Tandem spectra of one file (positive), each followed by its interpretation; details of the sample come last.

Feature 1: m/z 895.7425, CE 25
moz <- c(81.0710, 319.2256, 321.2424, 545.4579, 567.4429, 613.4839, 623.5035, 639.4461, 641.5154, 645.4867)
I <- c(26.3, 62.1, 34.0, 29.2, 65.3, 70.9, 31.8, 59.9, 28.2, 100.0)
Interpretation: Ion formula C55H100NaO7+; adduct and structure open. This scan alone may not settle the call. The spectrum may be mixed. Elutes at 15.6 min.
Fragment ions: 81.0710 C6H9+ | 321.2424 C18H34NaO3+ | 545.4579 C33H62NaO4+ | 567.4429 C35H60NaO4+ | 613.4839 C37H66NaO5+ | 623.5035 C39H68NaO4+ | 641.5154 C39H70NaO5+

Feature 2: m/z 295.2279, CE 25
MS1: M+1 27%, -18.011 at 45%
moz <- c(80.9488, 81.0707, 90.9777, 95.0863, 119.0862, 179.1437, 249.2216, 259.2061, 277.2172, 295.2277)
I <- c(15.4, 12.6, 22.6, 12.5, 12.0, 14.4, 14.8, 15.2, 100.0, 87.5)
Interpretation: C18H31O3+; most likely C18H30O3 as [M+H]+. No structure assigned. Elutes at 15.6 min.

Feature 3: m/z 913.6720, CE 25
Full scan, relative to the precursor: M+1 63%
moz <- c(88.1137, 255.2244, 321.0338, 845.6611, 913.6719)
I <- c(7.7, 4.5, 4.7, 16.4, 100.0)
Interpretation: Best ion formula, uncertain: C57H94KO6+. This ion alone may not settle the call. Elutes at 15.6 min.

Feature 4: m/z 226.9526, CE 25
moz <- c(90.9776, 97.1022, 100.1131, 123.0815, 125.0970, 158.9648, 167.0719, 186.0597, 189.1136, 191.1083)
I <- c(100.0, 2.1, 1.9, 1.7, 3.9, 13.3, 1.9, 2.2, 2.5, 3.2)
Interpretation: Reads as salt cluster ion (C3HO4F3Na3+). Elutes at 15.6 min.

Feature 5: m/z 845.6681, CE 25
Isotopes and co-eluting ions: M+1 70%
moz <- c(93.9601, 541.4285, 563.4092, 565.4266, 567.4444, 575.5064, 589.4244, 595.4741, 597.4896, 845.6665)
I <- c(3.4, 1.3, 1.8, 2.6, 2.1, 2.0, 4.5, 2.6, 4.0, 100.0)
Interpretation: Best ion formula, uncertain: C53H90NaO6+. This scan alone may not settle the call. Elutes at 15.6 min.
Fragment ions: 565.4266 C35H58NaO4+ | 595.4741 C37H64NaO4+ | 597.4896 C37H66NaO4+ | 845.6665 precursor

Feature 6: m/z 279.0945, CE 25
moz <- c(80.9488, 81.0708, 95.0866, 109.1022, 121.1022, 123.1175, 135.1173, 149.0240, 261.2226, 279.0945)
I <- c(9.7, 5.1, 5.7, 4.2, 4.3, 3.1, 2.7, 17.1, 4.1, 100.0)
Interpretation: Best ion formula, uncertain: C18H16OP+. This scan alone may not settle the call. The spectrum may be mixed. Elutes at 15.7 min.

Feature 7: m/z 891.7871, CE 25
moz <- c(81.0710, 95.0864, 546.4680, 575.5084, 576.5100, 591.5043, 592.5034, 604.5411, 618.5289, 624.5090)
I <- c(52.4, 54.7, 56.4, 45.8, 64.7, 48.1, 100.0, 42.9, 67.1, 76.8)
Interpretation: Ion formula C55H104NO7+; adduct and structure open. What was isolated is the M+1 isotope of that ion. The spectrum may be mixed. Elutes at 15.7 min.

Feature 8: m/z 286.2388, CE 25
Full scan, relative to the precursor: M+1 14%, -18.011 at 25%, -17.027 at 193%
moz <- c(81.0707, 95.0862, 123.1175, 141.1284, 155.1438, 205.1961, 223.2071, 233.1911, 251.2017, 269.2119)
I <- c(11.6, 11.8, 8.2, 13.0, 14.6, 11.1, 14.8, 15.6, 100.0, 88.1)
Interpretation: C16H32NO3+; most likely C16H28O3 as [M+NH4]+. No structure assigned. Elutes at 15.7 min.
Fragment ions: 81.0707 C6H9+ | 95.0862 C7H11+ loss of C9H21NO3 | 123.1175 C9H15+ loss of C7H17NO3 | 141.1284 C9H17O+ loss of C7H15NO2 | 155.1438 C10H19O+ loss of C6H13NO2 | 205.1961 C15H25+ loss of CH7NO3 | 223.2071 C15H27O+ loss of CH5NO2 | 233.1911 C16H25O+ loss of 2 H2O + NH3 | 251.2017 C16H27O2+ loss of H2O + NH3

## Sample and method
Organism or sample type: Mus musculus
Mass spectrometer: Thermo Q Exactive Plus Orbitrap
Treatment: high-fat diet
Time: 16 weeks
Genotype: LBP overexpression knock-in (LBP KI/KI)
Material: liver
Method: positive mode, reversed phase C18
Sample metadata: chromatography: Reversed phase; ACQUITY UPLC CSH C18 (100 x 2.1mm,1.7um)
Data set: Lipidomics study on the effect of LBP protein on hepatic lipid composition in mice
